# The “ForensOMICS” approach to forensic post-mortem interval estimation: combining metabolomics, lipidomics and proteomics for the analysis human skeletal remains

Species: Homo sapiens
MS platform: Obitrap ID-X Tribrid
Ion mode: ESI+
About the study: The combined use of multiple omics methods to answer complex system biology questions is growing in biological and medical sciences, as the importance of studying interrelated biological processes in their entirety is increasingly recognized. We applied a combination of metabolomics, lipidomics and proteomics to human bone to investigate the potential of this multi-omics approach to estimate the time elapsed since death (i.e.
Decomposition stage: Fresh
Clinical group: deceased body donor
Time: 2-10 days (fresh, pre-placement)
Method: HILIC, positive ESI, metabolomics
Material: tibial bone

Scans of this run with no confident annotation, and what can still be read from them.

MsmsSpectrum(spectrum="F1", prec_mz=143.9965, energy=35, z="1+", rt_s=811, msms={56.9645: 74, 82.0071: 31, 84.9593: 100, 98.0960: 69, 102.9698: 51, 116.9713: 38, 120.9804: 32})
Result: Likely inorganic or metal-containing ion. Estimated probability 0.80.

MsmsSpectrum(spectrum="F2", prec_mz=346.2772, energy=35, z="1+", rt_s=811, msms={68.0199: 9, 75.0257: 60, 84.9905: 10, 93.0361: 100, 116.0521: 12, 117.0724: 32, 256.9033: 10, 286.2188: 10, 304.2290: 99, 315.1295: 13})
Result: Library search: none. Formula candidates: C19H40NO2S+ (score 0.10, explains 76%). Mass differences fit C3H6 to 304.2290.

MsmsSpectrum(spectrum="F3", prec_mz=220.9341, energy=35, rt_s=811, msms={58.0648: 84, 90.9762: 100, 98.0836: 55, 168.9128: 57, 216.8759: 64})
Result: Likely inorganic or metal-containing ion. Estimated probability 0.65.

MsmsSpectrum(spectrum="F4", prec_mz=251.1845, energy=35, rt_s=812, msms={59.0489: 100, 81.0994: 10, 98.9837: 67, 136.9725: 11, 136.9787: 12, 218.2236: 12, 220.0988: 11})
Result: Best ion formula, uncertain: C12H27O5+. Much of the strong signal is not assigned to this ion.

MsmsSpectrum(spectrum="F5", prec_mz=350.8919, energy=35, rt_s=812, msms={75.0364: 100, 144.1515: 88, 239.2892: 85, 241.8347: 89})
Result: Likely inorganic or metal-containing ion. A better scan would help confirm this. Estimated probability 0.78.

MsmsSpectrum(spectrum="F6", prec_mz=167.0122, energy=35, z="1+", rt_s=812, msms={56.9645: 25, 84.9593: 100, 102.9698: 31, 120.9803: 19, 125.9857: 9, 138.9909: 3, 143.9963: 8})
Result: Likely calcium adduct ion: CaC5H7N2O2+. Estimated probability 0.75.

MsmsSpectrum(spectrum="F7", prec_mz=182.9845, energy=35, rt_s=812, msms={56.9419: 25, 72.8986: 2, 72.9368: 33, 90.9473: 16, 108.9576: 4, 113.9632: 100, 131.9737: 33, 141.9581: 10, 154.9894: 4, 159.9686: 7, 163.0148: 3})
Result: Likely inorganic or metal-containing ion. Estimated probability 0.80. The spectrum may be mixed.

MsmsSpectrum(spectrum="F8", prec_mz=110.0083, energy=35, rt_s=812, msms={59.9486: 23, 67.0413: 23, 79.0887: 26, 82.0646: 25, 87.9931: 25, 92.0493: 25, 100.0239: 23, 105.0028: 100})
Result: Likely magnesium adduct ion: MgC3H4NO2+. A better scan would help confirm this. Estimated probability 0.94.

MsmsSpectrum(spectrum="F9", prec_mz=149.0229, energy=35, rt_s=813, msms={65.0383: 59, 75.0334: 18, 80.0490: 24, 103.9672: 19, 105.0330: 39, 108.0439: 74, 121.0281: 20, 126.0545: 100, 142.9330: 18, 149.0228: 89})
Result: The ion is C8H5O3+. The spectrum may be mixed.

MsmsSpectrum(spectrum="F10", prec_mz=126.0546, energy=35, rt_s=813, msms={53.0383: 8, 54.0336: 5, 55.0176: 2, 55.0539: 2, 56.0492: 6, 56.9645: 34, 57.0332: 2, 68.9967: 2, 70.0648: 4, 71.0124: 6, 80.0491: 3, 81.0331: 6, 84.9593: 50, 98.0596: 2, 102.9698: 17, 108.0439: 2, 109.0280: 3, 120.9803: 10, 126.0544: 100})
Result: Ion C6H8NO2+, likely [M+H]+ of C6H7NO2; structure open. Much of the strong signal is not assigned to this ion.

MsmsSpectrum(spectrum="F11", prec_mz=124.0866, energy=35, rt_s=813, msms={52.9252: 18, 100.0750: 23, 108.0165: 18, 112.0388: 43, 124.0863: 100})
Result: Best ion formula, uncertain: C6H10N3+.

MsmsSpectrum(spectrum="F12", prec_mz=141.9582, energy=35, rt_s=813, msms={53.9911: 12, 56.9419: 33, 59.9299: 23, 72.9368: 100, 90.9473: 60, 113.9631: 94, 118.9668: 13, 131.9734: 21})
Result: Likely inorganic or metal-containing ion. Estimated probability 0.80.

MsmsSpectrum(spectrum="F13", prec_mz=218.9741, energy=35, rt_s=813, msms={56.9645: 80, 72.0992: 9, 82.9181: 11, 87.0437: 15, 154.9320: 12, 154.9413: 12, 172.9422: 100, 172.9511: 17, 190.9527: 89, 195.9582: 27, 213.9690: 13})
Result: Likely inorganic or metal-containing ion. Estimated probability 0.80.

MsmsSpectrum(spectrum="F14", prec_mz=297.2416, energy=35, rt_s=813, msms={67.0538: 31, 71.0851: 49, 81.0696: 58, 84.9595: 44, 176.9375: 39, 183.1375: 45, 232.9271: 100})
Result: Best ion formula, uncertain: C18H33O3+. Much of the strong signal is not assigned to this ion.

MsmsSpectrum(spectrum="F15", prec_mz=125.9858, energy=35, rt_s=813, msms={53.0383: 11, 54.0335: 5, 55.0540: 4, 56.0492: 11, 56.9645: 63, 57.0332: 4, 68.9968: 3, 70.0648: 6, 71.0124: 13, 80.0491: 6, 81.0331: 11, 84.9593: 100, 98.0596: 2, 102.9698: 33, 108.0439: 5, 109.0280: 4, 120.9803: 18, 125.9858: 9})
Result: Likely calcium adduct ion: CaC3H4NO2+. Estimated probability 0.65. The spectrum may be mixed.

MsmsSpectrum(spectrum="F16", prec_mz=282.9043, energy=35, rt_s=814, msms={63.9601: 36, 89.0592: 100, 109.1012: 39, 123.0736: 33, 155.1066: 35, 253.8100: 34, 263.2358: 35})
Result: Likely inorganic or metal-containing ion. A better scan would help confirm this. Estimated probability 0.78. The spectrum may be mixed.

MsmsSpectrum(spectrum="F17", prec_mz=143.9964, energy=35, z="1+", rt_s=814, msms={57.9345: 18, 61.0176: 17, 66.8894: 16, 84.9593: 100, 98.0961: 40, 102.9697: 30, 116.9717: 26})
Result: Likely inorganic or metal-containing ion. Estimated probability 0.80.

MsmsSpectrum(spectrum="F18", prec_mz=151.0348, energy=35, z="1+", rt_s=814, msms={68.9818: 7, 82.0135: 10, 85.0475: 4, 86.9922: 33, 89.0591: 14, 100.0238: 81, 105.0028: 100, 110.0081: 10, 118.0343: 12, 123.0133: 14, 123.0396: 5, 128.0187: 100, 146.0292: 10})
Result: Likely magnesium adduct ion: MgC5H7N2O2+. Estimated probability 0.79.

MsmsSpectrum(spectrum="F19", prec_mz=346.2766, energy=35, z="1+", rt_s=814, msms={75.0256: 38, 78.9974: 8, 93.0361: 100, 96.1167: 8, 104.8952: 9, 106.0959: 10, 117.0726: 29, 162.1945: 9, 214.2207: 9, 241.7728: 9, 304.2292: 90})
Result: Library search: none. Formula candidates: C19H40NO2S+ (score 0.25, explains 59%). Mass differences fit C3H6 to 304.2292.
